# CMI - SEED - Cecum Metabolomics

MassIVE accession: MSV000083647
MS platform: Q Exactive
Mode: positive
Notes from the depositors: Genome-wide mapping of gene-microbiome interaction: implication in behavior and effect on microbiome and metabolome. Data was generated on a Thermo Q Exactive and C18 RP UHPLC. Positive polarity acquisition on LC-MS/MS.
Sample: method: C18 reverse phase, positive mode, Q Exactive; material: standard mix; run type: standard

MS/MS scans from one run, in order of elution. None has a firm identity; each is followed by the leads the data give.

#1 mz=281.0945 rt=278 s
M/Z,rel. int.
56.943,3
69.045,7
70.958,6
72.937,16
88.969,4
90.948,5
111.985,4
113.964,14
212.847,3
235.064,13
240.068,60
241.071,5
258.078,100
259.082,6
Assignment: Likely iron adduct ion: FeC12H21N2O2+.

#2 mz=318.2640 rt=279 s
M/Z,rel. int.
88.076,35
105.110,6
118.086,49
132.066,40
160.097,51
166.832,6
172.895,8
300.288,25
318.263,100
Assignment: Ion formula probably C17H36NO4+.
Ranked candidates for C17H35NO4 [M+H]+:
tert-butyl 3-[bis(2-propan-2-yloxyethyl)amino]propanoate, CC(C)OCCN(CCOC(C)C)CCC(=O)OC(C)(C)C, p=0.11
butyl 3-[bis(2-propan-2-yloxyethyl)amino]propanoate, CCCCOC(=O)CCN(CCOC(C)C)CCOC(C)C, p=0.05
something else, p=0.84
Peak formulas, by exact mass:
318.263 C17H36NO4+ (precursor)
160.097 C7H14NO3+
132.066 C5H10NO3+
118.086 C5H12NO2+
88.076 C4H10NO+

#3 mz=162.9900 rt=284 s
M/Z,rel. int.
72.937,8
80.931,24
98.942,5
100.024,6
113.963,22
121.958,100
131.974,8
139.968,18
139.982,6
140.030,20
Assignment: Reads as inorganic or metal-containing ion.

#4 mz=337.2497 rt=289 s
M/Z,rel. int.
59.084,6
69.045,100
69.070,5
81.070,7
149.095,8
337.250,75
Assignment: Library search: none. Candidate ion formulas, none certain: C19H33N2O3+, score 0.12. Fragments with one fitting formula: 81.070 C6H9+, 69.070 C5H9+, 69.045 C3H5N2+.

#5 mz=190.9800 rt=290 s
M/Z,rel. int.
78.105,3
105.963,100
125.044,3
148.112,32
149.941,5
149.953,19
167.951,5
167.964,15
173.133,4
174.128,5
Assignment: Reads as inorganic or metal-containing ion.

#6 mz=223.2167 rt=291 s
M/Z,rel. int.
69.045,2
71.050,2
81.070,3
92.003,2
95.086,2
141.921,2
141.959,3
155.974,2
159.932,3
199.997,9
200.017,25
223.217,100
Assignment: The ion is C14H27N2+. This ion alone may not settle the call.

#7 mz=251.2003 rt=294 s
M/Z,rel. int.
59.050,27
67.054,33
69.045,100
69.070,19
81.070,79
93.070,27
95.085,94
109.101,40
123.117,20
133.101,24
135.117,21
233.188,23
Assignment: The ion is C16H27O2+.
Peak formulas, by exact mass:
135.117 C10H15+
133.101 C10H13+
123.117 C9H15+
109.101 C8H13+
95.085 C7H11+
93.070 C7H9+
81.070 C6H9+
69.070 C5H9+
67.054 C5H7+
59.050 C3H7O+

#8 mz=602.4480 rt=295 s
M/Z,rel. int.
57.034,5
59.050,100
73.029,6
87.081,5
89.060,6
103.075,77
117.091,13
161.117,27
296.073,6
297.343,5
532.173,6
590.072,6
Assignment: C29H64NO11+; most likely C29H60O11 as [M+NH4]+. No structure assigned. Class: Organooxygen compounds.
Ranked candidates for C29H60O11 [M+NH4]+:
CC(O)COC(C)COC(C)COC(C)COC(C)COC(C)COC(C)COC(C)COC(C)COCCO (in silico), p=0.13
CC(CO)OCC(C)OCC(C)OCC(C)OCC(C)OCC(C)OCC(C)OCC(C)OCC(C)OCCO (in silico), p=0.09
CCOCC(O)COC(C)COC(C)COC(C)COC(C)COC(C)COC(C)COC(C)COC(C)CO, p=0.04
something else, p=0.74
Peak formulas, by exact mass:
161.117 C8H17O3+
117.091 C6H13O2+
103.075 C5H11O2+
89.060 C4H9O2+
87.081 C5H11O+
73.029 C3H5O2+
59.050 C3H7O+
57.034 C3H5O+
